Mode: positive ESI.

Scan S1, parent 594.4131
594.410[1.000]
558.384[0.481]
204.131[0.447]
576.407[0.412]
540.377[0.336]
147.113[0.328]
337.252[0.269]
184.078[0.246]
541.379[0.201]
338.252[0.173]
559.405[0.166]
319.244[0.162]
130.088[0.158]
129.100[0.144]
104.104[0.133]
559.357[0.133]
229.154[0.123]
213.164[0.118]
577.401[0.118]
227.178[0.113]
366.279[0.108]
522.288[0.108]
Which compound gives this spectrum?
[M+H]+ of C32H55N3O7; a weak lead is CC(CCC(=O)NCC(=O)NC(CCCCN)C(=O)O)C1CCC2C3C(O)CC4CC(O)CCC4(C)C3CC(O)C12C or something close to it. Eluted at 4.1 min.

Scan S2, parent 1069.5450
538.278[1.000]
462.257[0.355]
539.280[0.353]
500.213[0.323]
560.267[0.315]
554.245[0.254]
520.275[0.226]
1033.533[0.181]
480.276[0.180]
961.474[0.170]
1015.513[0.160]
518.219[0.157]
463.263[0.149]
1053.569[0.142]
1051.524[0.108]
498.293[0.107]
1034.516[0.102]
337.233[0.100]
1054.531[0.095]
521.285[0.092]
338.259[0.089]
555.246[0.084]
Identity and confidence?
Composition C52H90KN2O14S2+; not identified further. This ion alone may not settle the call. Much of the strong signal is not assigned to this ion. Eluted at 4.3 min.

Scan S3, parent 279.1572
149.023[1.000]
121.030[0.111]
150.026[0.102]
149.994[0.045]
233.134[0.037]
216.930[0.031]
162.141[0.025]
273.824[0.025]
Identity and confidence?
C16H23O4+; most likely C16H22O4 as [M+H]+. No structure assigned. Estimated probability 0.99. Eluted at 0.1 min.
Fragment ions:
- 149.023: C8H5O3+ (loss of C8H18O)
Structure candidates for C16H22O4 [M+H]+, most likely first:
- Dibutyl phthalate, CCCCOC(=O)c1ccccc1C(=O)OCCCC 30%
- Diisobutyl phthalate, CC(C)COC(=O)c1ccccc1C(=O)OCC(C)C 15%
- MEHP, CCCCC(CC)COC(=O)c1ccccc1C(=O)O 3%
- not listed 52%

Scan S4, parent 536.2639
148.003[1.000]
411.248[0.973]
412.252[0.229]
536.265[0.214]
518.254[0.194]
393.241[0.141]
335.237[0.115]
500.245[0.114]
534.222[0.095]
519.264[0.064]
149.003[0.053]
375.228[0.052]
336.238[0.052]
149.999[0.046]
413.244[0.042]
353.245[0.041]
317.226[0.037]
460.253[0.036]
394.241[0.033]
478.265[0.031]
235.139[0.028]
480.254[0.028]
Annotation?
[M+Na]+ of C26H43NO7S; a weak lead is CC(CCC(=O)NCCS(=O)(=O)O)C1CCC2C3C(O)CC4CC(O)CCC4(C)C3CC(=O)C12C or something close to it. Likely class: Steroids and steroid derivatives. Estimated probability 0.61. Eluted at 4.0 min.
Fragment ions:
- 536.265: C26H43NNaO7S+ (precursor)
- 518.254: C26H41NNaO6S+ (loss of H2O)

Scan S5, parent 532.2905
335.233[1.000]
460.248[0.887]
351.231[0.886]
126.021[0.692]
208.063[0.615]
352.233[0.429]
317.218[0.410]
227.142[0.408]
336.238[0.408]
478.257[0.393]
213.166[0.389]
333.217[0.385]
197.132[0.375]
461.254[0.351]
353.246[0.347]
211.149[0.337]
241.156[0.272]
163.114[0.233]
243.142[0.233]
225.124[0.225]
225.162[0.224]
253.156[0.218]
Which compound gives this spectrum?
C26H46NO8S+; most likely C26H45NO8S as [M+H]+. No structure assigned. This scan alone may not settle the call. Estimated probability 0.70. Eluted at 3.9 min.
Fragment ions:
- 478.257: C26H40NO5S+ (loss of 3 H2O)
- 460.248: C26H38NO4S+ (loss of H8O4)
- 335.233: C24H31O+ (loss of C2H15NO7S)
- 333.217: C24H29O+ (loss of C2H17NO7S)
- 253.156: C18H21O+
- 243.142: C13H23O2S+
- 241.156: C17H21O+
- 227.142: C16H19O+
- 225.162: C17H21+
- 225.124: C16H17O+
- 213.166: C13H25S+
- 208.063: C7H14NO4S+
- 197.132: C15H17+
- 163.114: C8H19OS+
- 126.021: C2H8NO3S+
Structure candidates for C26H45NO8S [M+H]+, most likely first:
- CC(CCC(=O)NCCS(=O)(=O)O)C1CCC2(O)C3C(O)CC4CC(O)CC(O)C4(C)C3CCC12C 12%
- CCC12CCC(O)CC1C(O)C(O)C1C3CCC(C(C)CCC(=O)NCCS(=O)(=O)O)C3C(O)CC12 5%
- not listed 83%

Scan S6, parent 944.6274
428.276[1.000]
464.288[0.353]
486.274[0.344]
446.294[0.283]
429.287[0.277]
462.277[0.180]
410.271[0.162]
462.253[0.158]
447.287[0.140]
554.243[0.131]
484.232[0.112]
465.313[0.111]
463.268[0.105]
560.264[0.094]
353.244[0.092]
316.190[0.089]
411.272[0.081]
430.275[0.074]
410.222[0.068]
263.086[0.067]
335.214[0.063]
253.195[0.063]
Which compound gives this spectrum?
Tentative composition C52H86N3O12+. This ion alone may not settle the call. Estimated probability 0.64. Eluted at 4.5 min.
Fragment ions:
- 410.222: C27H28N3O+
- 316.190: C19H26NO3+
- 253.195: C19H25+

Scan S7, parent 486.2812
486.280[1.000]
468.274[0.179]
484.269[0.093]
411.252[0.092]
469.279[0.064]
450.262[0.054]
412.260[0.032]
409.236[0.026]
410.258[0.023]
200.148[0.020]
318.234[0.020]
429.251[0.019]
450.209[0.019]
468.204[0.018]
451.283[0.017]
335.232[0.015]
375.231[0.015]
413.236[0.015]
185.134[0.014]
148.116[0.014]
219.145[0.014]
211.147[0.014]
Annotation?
Mass differences fit H2O to 468.274, 2 H2O to 450.262, C2H5NO2 to 411.252. No confident formula. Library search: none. Eluted at 4.4 min.

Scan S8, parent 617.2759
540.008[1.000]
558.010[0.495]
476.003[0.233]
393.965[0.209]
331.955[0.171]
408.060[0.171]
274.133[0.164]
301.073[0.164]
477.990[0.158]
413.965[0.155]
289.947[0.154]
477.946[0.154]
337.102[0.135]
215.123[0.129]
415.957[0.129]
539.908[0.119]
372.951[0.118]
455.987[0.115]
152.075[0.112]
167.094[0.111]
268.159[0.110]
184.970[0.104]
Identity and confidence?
Composition C25H41N6O12+; not identified further. This scan alone may not settle the call. Much of the strong signal is not assigned to this ion. Eluted at 2.6 min.

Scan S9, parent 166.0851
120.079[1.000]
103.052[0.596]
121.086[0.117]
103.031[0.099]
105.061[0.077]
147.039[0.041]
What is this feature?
C9H12NO2+; most likely C9H11NO2 as [M+H]+. No structure assigned. This scan alone may not settle the call. Estimated probability 0.79. Eluted at 0.4 min.
Fragment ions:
- 120.079: C8H10N+ (loss of CH2O2)
Structure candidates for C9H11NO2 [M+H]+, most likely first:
- Phenylalanine, NC(Cc1ccccc1)C(=O)O 31%
- not listed 69%

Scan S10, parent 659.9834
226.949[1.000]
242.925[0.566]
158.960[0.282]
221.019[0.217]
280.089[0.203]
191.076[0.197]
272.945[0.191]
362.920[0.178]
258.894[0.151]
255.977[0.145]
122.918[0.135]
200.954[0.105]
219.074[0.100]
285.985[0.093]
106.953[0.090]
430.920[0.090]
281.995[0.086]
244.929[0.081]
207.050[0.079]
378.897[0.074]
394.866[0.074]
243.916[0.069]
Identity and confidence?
Reads as inorganic or metal-containing ion. This scan alone may not settle the call. Estimated probability 0.78. Eluted at 0.2 min.

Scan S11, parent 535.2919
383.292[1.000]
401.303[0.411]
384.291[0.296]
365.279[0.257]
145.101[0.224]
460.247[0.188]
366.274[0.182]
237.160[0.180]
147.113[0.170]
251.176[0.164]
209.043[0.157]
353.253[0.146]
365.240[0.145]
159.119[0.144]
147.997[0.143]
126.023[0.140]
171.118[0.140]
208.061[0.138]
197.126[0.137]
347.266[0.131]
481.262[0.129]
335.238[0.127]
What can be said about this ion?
Composition C26H47O9S+; not identified further. This scan alone may not settle the call. Eluted at 3.8 min.

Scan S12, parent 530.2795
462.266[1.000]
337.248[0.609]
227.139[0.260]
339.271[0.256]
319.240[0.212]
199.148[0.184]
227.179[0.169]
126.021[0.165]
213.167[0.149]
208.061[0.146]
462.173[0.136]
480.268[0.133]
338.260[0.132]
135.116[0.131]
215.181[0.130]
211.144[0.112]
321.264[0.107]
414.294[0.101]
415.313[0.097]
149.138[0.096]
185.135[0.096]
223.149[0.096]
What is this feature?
Tentative composition C26H44NO8S+. Estimated probability 0.54. Eluted at 4.4 min.
Fragment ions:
- 337.248: C24H33O+ (loss of C2H11NO7S)
- 321.264: C17H37O5+
- 319.240: C24H31+
- 227.179: C17H23+
- 215.181: C13H27S+
- 213.167: C13H25S+
- 199.148: C15H19+
- 185.135: C11H21S+
- 135.116: C10H15+
- 126.021: C2H8NO3S+
Structure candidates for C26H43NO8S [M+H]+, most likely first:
- CC(CCC(=O)NCC(=O)O)C1CCC2C3C(O)CC4CC(OS(=O)(=O)O)CCC4(C)C3CCC12C 15%
- not listed 85%

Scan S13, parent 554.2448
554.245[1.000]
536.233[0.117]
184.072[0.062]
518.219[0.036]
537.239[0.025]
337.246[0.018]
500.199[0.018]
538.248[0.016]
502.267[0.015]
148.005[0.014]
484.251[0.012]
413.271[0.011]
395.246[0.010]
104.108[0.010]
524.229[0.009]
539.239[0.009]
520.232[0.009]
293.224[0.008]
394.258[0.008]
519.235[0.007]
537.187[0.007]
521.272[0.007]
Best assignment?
Mass differences fit H2O to 536.233. Low-mass fragments fit 104.108 C5H14NO+. Candidate ion formulas, none certain: C27H35F3N3O6+ (score 0.11, explains 92%). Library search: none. Eluted at 4.3 min.

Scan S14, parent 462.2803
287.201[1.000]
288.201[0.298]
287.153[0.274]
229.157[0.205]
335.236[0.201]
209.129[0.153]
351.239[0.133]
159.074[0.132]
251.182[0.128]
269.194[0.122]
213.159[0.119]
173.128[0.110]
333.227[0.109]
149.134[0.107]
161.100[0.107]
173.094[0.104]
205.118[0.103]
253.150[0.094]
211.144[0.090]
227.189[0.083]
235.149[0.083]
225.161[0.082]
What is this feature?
Tentative composition C26H40NO6+. Likely class: Steroids and steroid derivatives. This scan alone may not settle the call. Estimated probability 0.84. Eluted at 4.1 min.
Fragment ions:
- 335.236: C24H31O+ (loss of C2H9NO5)
- 333.227: C17H33O6+ (loss of C9H7N)
- 287.201: C19H27O2+ (loss of C7H13NO4)
- 251.182: C12H27O5+
- 235.149: C18H19+
- 229.157: C16H21O+
- 225.161: C17H21+
- 173.094: C12H13O+

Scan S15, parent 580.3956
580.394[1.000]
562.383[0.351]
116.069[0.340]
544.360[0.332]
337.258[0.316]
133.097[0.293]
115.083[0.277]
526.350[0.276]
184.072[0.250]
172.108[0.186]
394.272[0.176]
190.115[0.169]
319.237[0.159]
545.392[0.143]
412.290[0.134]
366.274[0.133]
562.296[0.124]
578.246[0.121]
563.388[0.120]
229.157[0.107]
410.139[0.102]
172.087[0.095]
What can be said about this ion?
Mass differences fit H2O to 562.383. Low-mass fragments fit 116.069 C5H10NO2+. No confident formula. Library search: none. Eluted at 4.1 min.

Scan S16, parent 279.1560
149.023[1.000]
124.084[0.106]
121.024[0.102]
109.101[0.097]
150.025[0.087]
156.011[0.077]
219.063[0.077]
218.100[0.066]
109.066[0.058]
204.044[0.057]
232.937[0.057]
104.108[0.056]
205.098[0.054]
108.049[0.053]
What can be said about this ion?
C16H23O4+; most likely C16H22O4 as [M+H]+. No structure assigned. This scan alone may not settle the call. Estimated probability 0.93. Eluted at 2.4 min.
Fragment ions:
- 149.023: C8H5O3+ (loss of C8H18O)
- 109.101: C8H13+ (loss of C8H10O4)
- 109.066: C7H9O+ (loss of C9H14O3)
Structure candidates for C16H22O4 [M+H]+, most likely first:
- Dibutyl phthalate, CCCCOC(=O)c1ccccc1C(=O)OCCCC 30%
- Diisobutyl phthalate, CC(C)COC(=O)c1ccccc1C(=O)OCC(C)C 13%
- MEHP, CCCCC(CC)COC(=O)c1ccccc1C(=O)O 3%
- not listed 54%

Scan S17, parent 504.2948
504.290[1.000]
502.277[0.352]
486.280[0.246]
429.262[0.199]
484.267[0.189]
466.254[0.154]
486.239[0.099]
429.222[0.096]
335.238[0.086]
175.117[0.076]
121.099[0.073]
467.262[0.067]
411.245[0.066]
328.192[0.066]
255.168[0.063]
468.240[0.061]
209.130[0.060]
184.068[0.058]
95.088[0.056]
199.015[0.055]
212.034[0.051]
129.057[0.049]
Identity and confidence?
Tentative composition C26H43NNaO7+. This scan alone may not settle the call. Estimated probability 0.81. Eluted at 4.1 min.
Fragment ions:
- 504.290: C26H43NNaO7+ (precursor)
- 486.280: C26H41NNaO6+ (loss of H2O)
- 429.222: C23H34NaO6+ (loss of C3H9NO)
- 411.245: C24H36NaO4+ (loss of C2H7NO3)
- 335.238: C24H31O+ (loss of C2H12NNaO6)

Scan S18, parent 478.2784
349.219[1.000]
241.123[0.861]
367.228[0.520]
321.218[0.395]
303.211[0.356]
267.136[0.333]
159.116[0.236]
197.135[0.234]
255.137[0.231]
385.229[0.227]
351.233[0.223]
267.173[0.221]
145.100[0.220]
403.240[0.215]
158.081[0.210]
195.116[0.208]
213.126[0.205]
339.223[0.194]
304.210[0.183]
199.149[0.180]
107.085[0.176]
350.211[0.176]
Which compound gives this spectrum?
Tentative composition C26H40NO7+. Estimated probability 0.56. Eluted at 3.9 min.
Fragment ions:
- 367.228: C24H31O3+ (loss of C2H9NO4)
- 350.211: C23H28NO2+ (loss of C3H12O5)
- 321.218: C23H29O+ (loss of C3H11NO6)
- 304.210: C15H30NO5+ (loss of C11H10O2)
- 303.211: C23H27+ (loss of C3H13NO7)
- 267.173: C19H23O+
- 255.137: C17H19O2+
- 241.123: C16H17O2+
- 213.126: C15H17O+
- 199.149: C15H19+
- 195.116: C15H15+
- 159.116: C12H15+
- 158.081: C7H12NO3+
- 145.100: C11H13+
- 107.085: C8H11+

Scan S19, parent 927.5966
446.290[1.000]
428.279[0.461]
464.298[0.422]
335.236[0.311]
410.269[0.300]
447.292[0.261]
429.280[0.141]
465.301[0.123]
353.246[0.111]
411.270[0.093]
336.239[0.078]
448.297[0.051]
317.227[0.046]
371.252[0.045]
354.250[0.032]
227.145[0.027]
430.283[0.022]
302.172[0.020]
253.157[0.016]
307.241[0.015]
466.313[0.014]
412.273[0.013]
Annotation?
Tentative composition C52H83N2O12+. Estimated probability 0.86. Eluted at 4.3 min.
Fragment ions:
- 446.290: C26H40NO5+
- 410.269: C26H36NO3+
- 371.252: C19H35N2O5+
- 335.236: C24H31O+
- 317.227: C24H29+

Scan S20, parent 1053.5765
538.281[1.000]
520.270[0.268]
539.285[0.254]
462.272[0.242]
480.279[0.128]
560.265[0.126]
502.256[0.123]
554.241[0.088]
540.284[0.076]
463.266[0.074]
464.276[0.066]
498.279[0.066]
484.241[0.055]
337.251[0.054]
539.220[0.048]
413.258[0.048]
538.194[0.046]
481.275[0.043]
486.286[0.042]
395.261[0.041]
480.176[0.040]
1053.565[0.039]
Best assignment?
Composition C52H90N2NaO14S2+; not identified further. Much of the strong signal is not assigned to this ion. Eluted at 4.4 min.

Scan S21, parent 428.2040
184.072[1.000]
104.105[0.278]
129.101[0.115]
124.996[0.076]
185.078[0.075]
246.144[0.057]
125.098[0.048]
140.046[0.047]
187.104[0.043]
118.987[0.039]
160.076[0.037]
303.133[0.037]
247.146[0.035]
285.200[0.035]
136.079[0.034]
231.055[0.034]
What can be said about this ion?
A weak lead: LPC 9:1;O2, C17H34NO9P, [M+H]+. Estimated probability 0.50. Eluted at 2.9 min.
Fragment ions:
- 184.072: C5H15NO4P+
- 140.046: C3H11NO3P+
- 104.105: C5H14NO+

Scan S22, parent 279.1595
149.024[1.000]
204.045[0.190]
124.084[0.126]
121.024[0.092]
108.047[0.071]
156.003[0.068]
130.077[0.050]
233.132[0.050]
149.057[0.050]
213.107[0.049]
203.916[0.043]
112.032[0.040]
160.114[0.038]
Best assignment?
C16H23O4+; most likely C16H22O4 as [M+H]+. No structure assigned. This scan alone may not settle the call. Estimated probability 0.93. Eluted at 2.4 min.
Fragment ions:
- 149.024: C8H5O3+ (loss of C8H18O)
Structure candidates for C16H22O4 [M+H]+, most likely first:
- Dibutyl phthalate, CCCCOC(=O)c1ccccc1C(=O)OCCCC 30%
- Diisobutyl phthalate, CC(C)COC(=O)c1ccccc1C(=O)OCC(C)C 13%
- MEHP, CCCCC(CC)COC(=O)c1ccccc1C(=O)O 3%
- not listed 54%

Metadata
Source given for the study: animalia
Acquired on: maXis
Preparation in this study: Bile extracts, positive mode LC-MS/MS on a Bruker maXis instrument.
Method: positive mode LC-MS/MS, maXis
Material: bile
Study: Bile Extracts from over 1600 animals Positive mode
Tags: Bile Acids, Animals, Bile Salts
Accession: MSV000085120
